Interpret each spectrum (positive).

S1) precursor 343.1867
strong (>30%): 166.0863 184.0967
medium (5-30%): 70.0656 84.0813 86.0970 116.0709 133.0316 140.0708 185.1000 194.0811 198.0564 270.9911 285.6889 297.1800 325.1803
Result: Likely formula C16H26N2O6 ([M+H]+, ion C16H27N2O6+). tR 198 s.
Annotated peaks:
  70.0656 C4H8N+
  84.0813 C5H10N+
  86.0970 C5H12N+
  116.0709 C5H10NO2+
  140.0708 C7H10NO2+
  166.0863 C9H12NO2+
  184.0967 C9H14NO3+
  194.0811 C10H12NO3+
Structure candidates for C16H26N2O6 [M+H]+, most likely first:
  CCC(C)C(NC(=O)C1CCCN1C(=O)CCCC(=O)O)C(=O)O (in silico) (0.10)
  not listed (0.90)

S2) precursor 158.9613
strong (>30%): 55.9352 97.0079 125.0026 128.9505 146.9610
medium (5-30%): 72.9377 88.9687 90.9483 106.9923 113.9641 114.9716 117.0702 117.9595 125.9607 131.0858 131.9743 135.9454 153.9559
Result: Reads as inorganic or metal-containing ion. tR 198 s.

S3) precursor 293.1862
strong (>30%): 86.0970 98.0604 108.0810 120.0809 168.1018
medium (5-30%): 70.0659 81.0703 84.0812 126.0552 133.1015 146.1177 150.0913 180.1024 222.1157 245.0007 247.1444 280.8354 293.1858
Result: Likely formula C16H24N2O3 ([M+H]+, ion C16H25N2O3+). A better scan would help confirm this. tR 199 s.
Annotated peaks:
  70.0659 C4H8N+
  81.0703 C6H9+
  84.0812 C5H10N+
  86.0970 C5H12N+
  98.0604 C5H8NO+
  108.0810 C7H10N+
  120.0809 C8H10N+
  126.0552 C6H8NO2+
  133.1015 C10H13+
  146.1177 C7H16NO2+
  150.0913 C9H12NO+
  168.1018 C9H14NO2+
  180.1024 C10H14NO2+
  247.1444 C14H19N2O2+ (C2H6O lost)
  293.1858 C16H25N2O3+ (precursor)
Structure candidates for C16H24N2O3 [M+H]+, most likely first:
  COC(=O)C(CC(C)C)NC(=O)C(N)Cc1ccccc1 (0.33)
  COC(=O)C(Cc1ccccc1)NC(=O)C(N)CC(C)C (0.05)
  not listed (0.62)

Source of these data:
Organism: Rattus norvegicus
Instrument: Q Exactive
Time: time point 1
Strain: Sprague Dawley
Treatment: control diet
Method: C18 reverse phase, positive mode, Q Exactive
Latitude and longitude as deposited: 42.06 N, 87.67 W
Material: feces
Extract: methanol-water methanol-water (1:1)
Title: ONR Primary - Stool and Plasma
